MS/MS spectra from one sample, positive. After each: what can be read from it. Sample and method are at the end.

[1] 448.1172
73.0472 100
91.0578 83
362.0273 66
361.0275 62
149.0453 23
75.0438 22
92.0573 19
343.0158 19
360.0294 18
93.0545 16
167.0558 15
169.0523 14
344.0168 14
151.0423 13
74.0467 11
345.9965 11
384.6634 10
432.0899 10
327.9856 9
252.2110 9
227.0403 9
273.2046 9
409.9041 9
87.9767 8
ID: Reads as metal adduct ion. Retention time: 0.3 min. Energy setting: 35.

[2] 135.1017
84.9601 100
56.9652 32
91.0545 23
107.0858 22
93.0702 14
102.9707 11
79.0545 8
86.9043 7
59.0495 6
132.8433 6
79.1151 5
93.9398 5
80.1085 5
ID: Tentative composition C6H15O3+. Some main peaks are unassigned, so the spectrum may be mixed. The spectrum may be mixed. Retention time: 0.3 min. Energy setting: 35.

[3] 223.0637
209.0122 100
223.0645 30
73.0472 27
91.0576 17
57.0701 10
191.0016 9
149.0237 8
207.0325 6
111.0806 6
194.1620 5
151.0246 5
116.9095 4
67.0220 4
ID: Reads as metal adduct ion. Retention time: 0.3 min. Energy setting: 35.

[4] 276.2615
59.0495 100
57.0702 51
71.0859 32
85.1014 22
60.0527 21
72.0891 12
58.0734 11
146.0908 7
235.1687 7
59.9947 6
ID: Likely formula C16H34O3 ([M+H]+, ion C16H35O3+). What was isolated is the M+1 isotope of that ion. Retention time: 0.2 min. Energy setting: 35.

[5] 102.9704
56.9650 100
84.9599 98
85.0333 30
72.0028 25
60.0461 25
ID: Reads as inorganic or metal-containing ion. This scan alone may not settle the call. Retention time: 0.2 min. Energy setting: 35.

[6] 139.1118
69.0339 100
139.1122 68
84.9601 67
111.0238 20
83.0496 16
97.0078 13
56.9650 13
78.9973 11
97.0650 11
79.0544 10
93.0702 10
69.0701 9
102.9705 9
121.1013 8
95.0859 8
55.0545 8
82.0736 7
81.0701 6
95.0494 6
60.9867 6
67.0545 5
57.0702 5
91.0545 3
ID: Likely formula C9H14O ([M+H]+, ion C9H15O+). Retention time: 0.3 min. Energy setting: 35.
Annotated peaks: 55.0545: C4H7+ loss of C5H8O | 57.0702: C4H9+ loss of C5H6O | 67.0545: C5H7+ loss of C4H8O | 69.0339: C4H5O+ loss of C5H10 | 69.0701: C5H9+ loss of C4H6O | 79.0544: C6H7+ loss of C3H8O | 81.0701: C6H9+ loss of C3H6O | 83.0496: C5H7O+ loss of C4H8 | 93.0702: C7H9+ loss of C2H6O | 95.0494: C6H7O+ loss of C3H8 | 95.0859: C7H11+ loss of C2H4O | 97.0650: C6H9O+ loss of C3H6 | 121.1013: C9H13+ loss of H2O | 139.1122: C9H15O+ (precursor)
Candidates for C9H14O [M+H]+, with the chance of each: Isophorone, CC1=CC(=O)CC(C)(C)C1 (49%) | 3,4,5-trimethylcyclohex-2-en-1-one, CC1=CC(=O)CC(C)C1C (9%) | 3,5-dimethylcyclohept-2-en-1-one, CC1=CC(=O)CCC(C)C1 (5%) | 5-ethyl-3-methylcyclohex-2-en-1-one, CCC1CC(=O)C=C(C)C1 (5%) | something else (32%)

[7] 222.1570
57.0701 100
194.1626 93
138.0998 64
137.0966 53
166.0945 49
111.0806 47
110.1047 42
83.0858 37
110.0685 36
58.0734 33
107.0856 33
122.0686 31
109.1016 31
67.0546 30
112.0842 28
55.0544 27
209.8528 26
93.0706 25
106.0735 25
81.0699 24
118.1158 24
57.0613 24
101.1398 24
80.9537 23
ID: The ion is C14H21O2+. What was isolated is the M+1 isotope of that ion. Retention time: 0.2 min. Energy setting: 35.

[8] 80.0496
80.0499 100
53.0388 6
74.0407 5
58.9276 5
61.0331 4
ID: Tentative composition C5H6N+. Retention time: 0.3 min. Energy setting: 35.

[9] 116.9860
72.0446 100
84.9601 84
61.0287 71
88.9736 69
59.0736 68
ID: Reads as inorganic or metal-containing ion. This scan alone may not settle the call. The spectrum may be mixed. Retention time: 0.3 min. Energy setting: 35.

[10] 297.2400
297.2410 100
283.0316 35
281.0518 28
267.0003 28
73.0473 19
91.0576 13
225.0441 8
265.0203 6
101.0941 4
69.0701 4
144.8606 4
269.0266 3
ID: The ion is C16H34NaO3+. Another ion of the same compound would help confirm this. Some main peaks are unassigned, so the spectrum may be mixed. The spectrum may be mixed. Retention time: 0.3 min. Energy setting: 35.

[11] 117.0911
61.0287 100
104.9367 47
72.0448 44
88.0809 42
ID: Likely formula C6H12O2 ([M+H]+, ion C6H13O2+). Some main peaks are unassigned, so the spectrum may be mixed. The spectrum may be mixed. Retention time: 0.3 min. Energy setting: 35.

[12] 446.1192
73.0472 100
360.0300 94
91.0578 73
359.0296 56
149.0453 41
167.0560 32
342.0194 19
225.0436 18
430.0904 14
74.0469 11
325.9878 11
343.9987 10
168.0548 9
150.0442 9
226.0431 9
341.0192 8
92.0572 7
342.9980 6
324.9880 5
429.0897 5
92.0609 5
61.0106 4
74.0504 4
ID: Reads as siloxane background ion. Retention time: 0.3 min. Energy setting: 35.

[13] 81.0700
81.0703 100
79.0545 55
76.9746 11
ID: The ion is C6H9+. This scan alone may not settle the call. Retention time: 0.3 min. Energy setting: 35.

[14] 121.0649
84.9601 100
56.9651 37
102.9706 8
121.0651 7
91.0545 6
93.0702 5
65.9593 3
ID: Tentative composition C8H9O+. This spectrum alone may not be enough to confirm it. Some main peaks are unassigned, so the spectrum may be mixed. The spectrum may be mixed. Retention time: 0.2 min. Energy setting: 35.

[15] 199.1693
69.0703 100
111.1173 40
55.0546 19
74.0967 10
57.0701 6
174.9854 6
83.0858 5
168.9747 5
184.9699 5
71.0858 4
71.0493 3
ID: Likely formula C12H22O2 ([M+H]+, ion C12H23O2+). Retention time: 0.3 min. Energy setting: 35.
Annotated peaks: 55.0546: C4H7+ loss of C8H16O2 | 57.0701: C4H9+ loss of C8H14O2 | 69.0703: C5H9+ loss of C7H14O2 | 83.0858: C6H11+ loss of C6H12O2 | 111.1173: C8H15+ loss of C4H8O2

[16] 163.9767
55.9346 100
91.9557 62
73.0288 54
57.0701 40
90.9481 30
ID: Reads as inorganic or metal-containing ion. Retention time: 0.3 min. Energy setting: 35.

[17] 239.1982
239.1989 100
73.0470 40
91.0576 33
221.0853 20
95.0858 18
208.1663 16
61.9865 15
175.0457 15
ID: Reads as siloxane background ion. Retention time: 0.3 min. Energy setting: 35.

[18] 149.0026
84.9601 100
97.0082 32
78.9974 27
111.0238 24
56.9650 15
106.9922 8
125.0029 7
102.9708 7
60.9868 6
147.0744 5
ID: Likely calcium adduct ion: CaC5H5N2O+. Retention time: 0.2 min. Energy setting: 35.

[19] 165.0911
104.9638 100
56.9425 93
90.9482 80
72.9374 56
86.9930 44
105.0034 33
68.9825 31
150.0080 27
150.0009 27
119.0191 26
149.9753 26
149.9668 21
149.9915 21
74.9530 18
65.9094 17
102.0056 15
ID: Tentative composition C10H13O2+. Some main peaks are unassigned, so the spectrum may be mixed. Retention time: 0.3 min. Energy setting: 35.

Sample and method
Organism: Vibrio cholerae
MS platform: Thermo Fusion Orbitrap
This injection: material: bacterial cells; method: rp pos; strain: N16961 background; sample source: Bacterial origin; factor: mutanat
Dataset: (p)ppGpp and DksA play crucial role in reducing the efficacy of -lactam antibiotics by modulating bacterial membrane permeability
